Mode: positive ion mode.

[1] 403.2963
81.0707 9 C6H9+
93.0705 4 C7H9+
95.0861 6 C7H11+
107.0860 4 C8H11+
109.1017 8 C8H13+
114.0919 17 C6H12NO+
131.1184 10 C6H15N2O+
147.0809 7 C10H11O+
149.0966 4 C10H13O+
151.0760 5 C9H11O2+
163.0756 6 C10H11O2+
175.0759 8 C11H11O2+
245.1899 5 C17H25O+ (loss of C7H14N2O2)
255.1747 4 C18H23O+ (loss of C6H16N2O2)
273.1858 9 C18H25O2+ (loss of C6H14N2O)
344.2588 11 C22H34NO2+ (loss of C2H5NO)
386.2547 4
403.2947 100 precursor
Result: Ion formula probably C24H39N2O3+. Another ion of the same compound would help confirm this. Confidence 0.85. It comes off at 7.8 min.

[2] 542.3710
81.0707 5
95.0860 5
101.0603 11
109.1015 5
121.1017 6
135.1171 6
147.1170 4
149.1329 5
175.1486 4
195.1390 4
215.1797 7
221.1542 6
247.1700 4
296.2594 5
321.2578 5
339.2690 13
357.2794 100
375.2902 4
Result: Ion C29H52NO8+, likely [M+NH4]+ of C29H48O8; structure open. Some main peaks are unassigned, so the spectrum may be mixed. It comes off at 7.9 min.

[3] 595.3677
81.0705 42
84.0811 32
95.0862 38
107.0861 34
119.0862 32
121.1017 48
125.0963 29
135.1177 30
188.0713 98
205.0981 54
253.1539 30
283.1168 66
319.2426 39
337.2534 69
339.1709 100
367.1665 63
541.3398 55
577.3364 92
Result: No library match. No formula scored well. By mass alone: 135.1177 C10H15+, 121.1017 C9H13+, 119.0862 C9H11+, 107.0861 C8H11+, 95.0862 C7H11+, 84.0811 C5H10N+, 81.0705 C6H9+. Possible markers: 84.0811 (lysine or pipecolate immonium). It comes off at 7.9 min.

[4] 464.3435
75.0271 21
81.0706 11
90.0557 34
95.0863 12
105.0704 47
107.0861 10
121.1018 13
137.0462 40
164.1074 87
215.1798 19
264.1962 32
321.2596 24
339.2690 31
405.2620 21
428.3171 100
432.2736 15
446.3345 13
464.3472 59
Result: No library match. No formula scored well. Neutral losses: H2O to 446.3345. By mass alone: 137.0462 C5H5N4O+, 121.1018 C9H13+, 107.0861 C8H11+, 105.0704 C8H9+, 95.0863 C7H11+, 90.0557 C3H8NO2+, 81.0706 C6H9+. It comes off at 7.9 min.

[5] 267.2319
79.0550 23 C6H7+ (loss of C11H24O2)
81.0707 63 C6H9+ (loss of C11H22O2)
83.0863 41 C6H11+ (loss of C11H20O2)
93.0707 35 C7H9+ (loss of C10H22O2)
95.0862 65 C7H11+ (loss of C10H20O2)
97.1019 46 C7H13+ (loss of C10H18O2)
107.0861 30 C8H11+ (loss of C9H20O2)
109.1019 46 C8H13+ (loss of C9H18O2)
111.1172 25 C8H15+ (loss of C9H16O2)
119.0859 32 C9H11+ (loss of C8H20O2)
121.1017 73 C9H13+ (loss of C8H18O2)
123.1171 27 C9H15+ (loss of C8H16O2)
133.1015 48 C10H13+ (loss of C7H18O2)
135.1172 55 C10H15+ (loss of C7H16O2)
147.1172 41
161.1328 32
217.1956 100 C16H25+ (loss of CH6O2)
235.2060 73 C16H27O+ (loss of CH4O)
Result: Composition C17H31O2+; not identified further. Confidence 1.00. It comes off at 7.9 min.

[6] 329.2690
81.0706 98 C6H9+
93.0705 22 C7H9+
95.0862 84 C7H11+
107.0861 20 C8H11+
109.1017 43 C8H13+
113.0966 20 C7H13O+
121.1016 29 C9H13+
123.1172 38 C9H15+
133.1015 21 C10H13+ (loss of C9H24O4)
135.1171 20 C10H15+ (loss of C9H22O4)
137.1327 25 C10H17+ (loss of C9H20O4)
147.1171 17 C11H15+ (loss of C8H22O4)
149.1328 23 C11H17+ (loss of C8H20O4)
173.1326 18 C13H17+ (loss of C6H20O4)
243.2111 25 C18H27+ (loss of CH10O4)
261.2216 40 C18H29O+ (loss of CH8O3)
279.2322 100 C18H31O2+ (loss of CH6O2)
293.2476 34 C19H33O2+ (loss of 2 H2O)
Result: A weak lead: FA 18:1;O2 methyl ester, C19H36O4, [M+H]+. Confidence 0.69. It comes off at 7.9 min.

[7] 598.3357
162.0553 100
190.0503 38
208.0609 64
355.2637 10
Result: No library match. Tentative formulas, best first: C27H53NO11P+ (100% of fragment height); C34H48NO8+ (100% of fragment height). If right, neutral C27H52NO11P, [M+H]+. Under C27H53NO11P+: fragments: 208.0609 C10H10NO4+, 190.0503 C10H8NO3+, 162.0553 C9H8NO2+. It comes off at 7.9 min.

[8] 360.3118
81.0706 96 C6H9+
93.0706 39 C7H9+
95.0862 95 C7H11+
97.1019 40 C7H13+
105.0703 42 C8H9+
107.0862 55 C8H11+
109.1018 89 C8H13+
121.1015 46 C9H13+
125.0963 42 C8H13O+
137.0966 37 C9H13O+
147.1172 41 C11H15+
155.1071 39 C9H15O2+
171.1390 57 C10H19O2+ (loss of C10H23NO2)
211.1330 61
275.2010 88
279.2319 100 C18H31O2+ (loss of C2H11NO2)
293.2115 87
297.2430 54 C18H33O3+ (loss of C2H9NO)
Result: Ion formula probably C20H42NO4+. Confidence 0.50. It comes off at 7.9 min.

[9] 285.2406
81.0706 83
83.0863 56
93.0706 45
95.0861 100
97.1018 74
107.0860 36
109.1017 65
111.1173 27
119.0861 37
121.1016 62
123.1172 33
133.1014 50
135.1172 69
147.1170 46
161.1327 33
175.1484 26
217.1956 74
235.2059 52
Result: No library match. No formula scored well. By mass alone: 83.0863 C6H11+, 81.0706 C6H9+. It comes off at 8.0 min.

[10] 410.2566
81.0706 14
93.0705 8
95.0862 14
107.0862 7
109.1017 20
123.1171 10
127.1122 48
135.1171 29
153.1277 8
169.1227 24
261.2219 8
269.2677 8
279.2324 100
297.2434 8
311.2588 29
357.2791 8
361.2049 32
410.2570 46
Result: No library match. Tentative formulas, best first: C19H40NO6S+ (93% of fragment height); C21H37N3O3P+ (93% of fragment height). By mass alone: 135.1171 C10H15+, 127.1122 C8H15O+, 123.1171 C9H15+, 109.1017 C8H13+, 107.0862 C8H11+, 95.0862 C7H11+, 93.0705 C7H9+, 81.0706 C6H9+. It comes off at 8.0 min.

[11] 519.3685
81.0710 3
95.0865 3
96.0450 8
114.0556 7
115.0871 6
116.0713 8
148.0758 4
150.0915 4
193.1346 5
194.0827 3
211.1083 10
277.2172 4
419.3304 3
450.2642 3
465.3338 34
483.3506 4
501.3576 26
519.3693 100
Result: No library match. No formula scored well. Neutral losses: H2O to 501.3576. By mass alone: 116.0713 C5H10NO2+, 115.0871 C5H11N2O+, 114.0556 C5H8NO2+, 96.0450 C5H6NO+, 95.0865 C7H11+. It comes off at 8.0 min.

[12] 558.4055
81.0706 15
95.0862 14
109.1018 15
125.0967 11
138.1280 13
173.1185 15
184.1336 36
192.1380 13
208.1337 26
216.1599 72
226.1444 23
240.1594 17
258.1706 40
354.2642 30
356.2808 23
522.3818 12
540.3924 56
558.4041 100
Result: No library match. No formula scored well. By mass alone: 173.1185 C9H17O3+, 138.1280 C9H16N+, 125.0967 C8H13O+, 109.1018 C8H13+, 95.0862 C7H11+, 81.0706 C6H9+. It comes off at 8.0 min.

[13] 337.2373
81.0706 3 C6H9+
95.0862 5 C7H11+
107.0862 4 C8H11+
119.0862 4 C9H11+
131.0862 3 C10H11+
145.1015 5 C11H13+ (loss of C9H20O4)
159.1172 3 C12H15+ (loss of C8H18O4)
171.1176 4 C13H15+ (loss of C7H18O4)
199.1490 4
209.1329 8
223.1483 4 C17H19+ (loss of C3H14O4)
225.1639 3 C17H21+ (loss of C3H12O4)
227.1435 7
255.1747 6 C18H23O+ (loss of C2H10O3)
293.2271 4
309.2581 8
319.2437 15
337.2379 100 precursor
Result: Ion formula probably C20H33O4+. A better scan would help confirm this. Confidence 0.75. It comes off at 8.1 min.

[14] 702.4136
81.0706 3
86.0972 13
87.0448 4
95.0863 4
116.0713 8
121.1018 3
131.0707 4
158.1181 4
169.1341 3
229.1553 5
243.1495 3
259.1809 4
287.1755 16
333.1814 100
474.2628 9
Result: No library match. No formula scored well. By mass alone: 116.0713 C5H10NO2+, 86.0972 C5H12N+. It comes off at 8.1 min.

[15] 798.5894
145.1014 10 C11H13+
149.1327 4
215.1799 3
309.2581 63 C23H33+
319.2424 5 C24H31+
337.2530 17 C24H33O+
355.2635 57 C24H35O2+
373.2742 83 C24H37O3+
391.2848 100 C24H39O4+
Result: Likely 12-Ketolithocholic acid, CC(CCC(=O)O)C1CCC2C3CCC4CC(O)CCC4(C)C3CC(=O)C12C or a close isomer (C24H38O4, [2M+NH4]+). Another ion of the same compound would help confirm this. Confidence 0.78. It comes off at 8.1 min.

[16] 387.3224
115.0870 100 C5H11N2O+
116.0710 9 C5H10NO2+
333.2903 3
351.3009 10 C21H39N2O2+ (loss of 2 H2O)
369.3115 13 C21H41N2O3+ (loss of H2O)
387.3223 7 precursor
Result: Tentatively 3-hydroxyhexadecanoyl ornithine, CCCCCCCCCCCCCC(O)CC(=O)NC(CCCN)C(=O)O or a related isomer (C21H42N2O4, [M+H]+). Confidence 0.62. It comes off at 8.1 min.
Candidates for C21H42N2O4 [M+H]+, with the chance of each: 62% 3-hydroxyhexadecanoyl ornithine, CCCCCCCCCCCCCC(O)CC(=O)NC(CCCN)C(=O)O; 38% none of these

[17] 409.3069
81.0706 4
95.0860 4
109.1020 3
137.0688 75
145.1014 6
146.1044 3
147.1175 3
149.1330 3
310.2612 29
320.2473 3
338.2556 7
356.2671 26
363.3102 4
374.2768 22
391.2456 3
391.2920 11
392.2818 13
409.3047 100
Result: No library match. Tentative formulas, best first: C23H41N2O4+ (69% of fragment height). If right, neutral C23H40N2O4, [M+H]+. Under C23H41N2O4+: fragments: 392.2818 C23H38NO4+, 149.1330 C11H17+, 145.1014 C11H13+, 95.0860 C7H11+, 81.0706 C6H9+. Neutral losses: NH3 to 392.2818. It comes off at 8.1 min.

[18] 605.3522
86.0972 13 C5H12N+
91.0551 3
158.1177 7 C8H16NO2+
169.1342 5 C9H17N2O+
174.0917 5 C11H12NO+
243.1498 11 C15H19N2O+
245.1866 3
259.1814 5 C16H23N2O+
271.1440 3
287.1760 20 C17H23N2O2+
333.1813 100 C18H25N2O4+
474.2601 3
Result: Ion formula probably C31H49N4O8+. Confidence 0.59. It comes off at 8.1 min.

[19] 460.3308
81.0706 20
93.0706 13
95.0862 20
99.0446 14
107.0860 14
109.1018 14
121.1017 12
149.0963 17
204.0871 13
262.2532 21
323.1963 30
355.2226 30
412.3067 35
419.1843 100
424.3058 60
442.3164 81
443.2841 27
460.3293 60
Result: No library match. No formula scored well. By mass alone: 121.1017 C9H13+, 109.1018 C8H13+, 107.0860 C8H11+, 99.0446 C5H7O2+, 95.0862 C7H11+, 93.0706 C7H9+, 81.0706 C6H9+. It comes off at 8.1 min.

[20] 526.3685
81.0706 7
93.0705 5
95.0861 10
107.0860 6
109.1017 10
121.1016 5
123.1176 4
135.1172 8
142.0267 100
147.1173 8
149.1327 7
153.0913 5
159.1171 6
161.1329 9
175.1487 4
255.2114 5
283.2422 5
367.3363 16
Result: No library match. No formula scored well. By mass alone: 161.1329 C12H17+, 159.1171 C12H15+, 149.1327 C11H17+, 147.1173 C11H15+, 135.1172 C10H15+, 121.1016 C9H13+, 109.1017 C8H13+, 107.0860 C8H11+, 95.0861 C7H11+, 81.0706 C6H9+. It comes off at 8.2 min.

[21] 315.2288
81.0706 53 C6H9+
83.0863 17 C6H11+
93.0705 15 C7H9+
95.0862 58 C7H11+
99.0811 14 C6H11O+
107.0861 16 C8H11+
109.1018 31 C8H13+
121.1016 22 C9H13+ (loss of C10H19NaO2)
123.1174 17 C9H15+ (loss of C10H17NaO2)
135.1172 20 C10H15+ (loss of C9H17NaO2)
137.1328 11 C10H17+ (loss of C9H15NaO2)
145.1017 12 C11H13+ (loss of C8H19NaO2)
147.1172 25 C11H15+ (loss of C8H17NaO2)
161.1330 11 C12H17+ (loss of C7H15NaO2)
243.2113 23 C18H27+ (loss of CH5NaO2)
261.2220 32 C18H29O+ (loss of CH3NaO)
279.2323 100 C18H31O2+ (loss of CHNa)
315.2301 58 precursor
Result: Ion formula probably C19H32NaO2+. Confidence 0.75. It comes off at 8.2 min.

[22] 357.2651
81.0706 96 C6H9+
93.0706 29 C7H9+
95.0862 100 C7H11+
107.0861 25 C8H11+
109.1017 55 C8H13+
121.1016 42 C9H13+
123.1172 30 C9H15+
131.0858 22 C10H11+
133.1014 27 C10H13+
135.1171 30 C10H15+
145.1015 23 C11H13+
147.1171 28 C11H15+
161.1327 28 C12H17+ (loss of C8H20O5)
261.1853 79 C17H25O2+ (loss of C3H12O3)
261.2213 25 C18H29O+ (loss of C2H8O4)
275.2009 28 C18H27O2+ (loss of C2H10O3)
279.2321 26 C18H31O2+ (loss of C2H6O3)
293.2117 51 C18H29O3+ (loss of C2H8O2)
Result: Ion formula probably C20H37O5+. Confidence 0.69. It comes off at 8.2 min.

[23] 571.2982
88.0400 6 C3H6NO2+
98.9848 4 H4O4P+
106.0505 9 C3H8NO3+
116.0347 16 C4H6NO3+
145.0610 100 C5H9N2O3+
173.0213 7 C3H10O6P+
187.0717 5 C7H11N2O4+
260.0537 4
381.2752 15 C21H37N2O4+ (loss of C3H11O7P)
399.2859 43 C21H39N2O5+ (loss of C3H9O6P)
Result: Ion formula probably C24H48N2O11P+. Likely class: Carboxylic acids and derivatives. Confidence 0.66. It comes off at 8.2 min.

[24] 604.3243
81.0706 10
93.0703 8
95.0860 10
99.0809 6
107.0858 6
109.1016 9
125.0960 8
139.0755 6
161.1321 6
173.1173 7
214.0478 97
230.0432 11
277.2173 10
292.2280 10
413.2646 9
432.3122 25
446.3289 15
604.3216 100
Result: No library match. Tentative formulas, best first: C29H51NO10P+ (93% of fragment height); C31H46N3O9+ (93% of fragment height). By mass alone: 109.1016 C8H13+, 107.0858 C8H11+, 99.0809 C6H11O+, 95.0860 C7H11+, 93.0703 C7H9+, 81.0706 C6H9+. It comes off at 8.2 min.

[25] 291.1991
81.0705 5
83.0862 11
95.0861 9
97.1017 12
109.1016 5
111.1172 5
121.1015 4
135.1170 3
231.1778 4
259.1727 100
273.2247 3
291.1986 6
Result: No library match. Tentative formulas, best first: C15H31O3S+ (96% of fragment height). If right, neutral C15H30O3S, [M+H]+. Under C15H31O3S+: fragment formulas: 259.1727 C14H27O2S+, 231.1778 C13H27OS+, 121.1015 C9H13+, 111.1172 C8H15+, 109.1016 C8H13+, 97.1017 C7H13+, 95.0861 C7H11+, 83.0862 C6H11+, 81.0705 C6H9+. Neutral losses: CH4O to 259.1727. It comes off at 8.3 min.

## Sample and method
Organism: Mus musculus
Mass spectrometer: Q Exactive
Preparation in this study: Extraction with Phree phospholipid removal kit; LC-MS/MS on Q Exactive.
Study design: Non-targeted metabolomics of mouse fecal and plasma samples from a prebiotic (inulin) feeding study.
Material: feces
Treatment: inulin prebiotic
Extract: Phree phospholipid removal kit
Title: Plasma and Fecal Samples
Tags: metabolomics, plasma
